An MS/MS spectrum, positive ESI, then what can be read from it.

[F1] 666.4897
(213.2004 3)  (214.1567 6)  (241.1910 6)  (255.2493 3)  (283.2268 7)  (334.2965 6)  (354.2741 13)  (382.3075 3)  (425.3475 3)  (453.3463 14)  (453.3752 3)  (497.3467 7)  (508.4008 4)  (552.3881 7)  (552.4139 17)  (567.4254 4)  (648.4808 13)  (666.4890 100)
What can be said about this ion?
Losses from the precursor: H2O to 648.4808. It comes off at 5.9 min.

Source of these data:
Source given for the study: unidentified soil organisms
Instrument: TripleTOF 5600
This injection: material: soil; method: positive mode, TripleTOF 5600
Project: Nitrogen deposition soil samples
Keywords: untargeted soil metabolomics
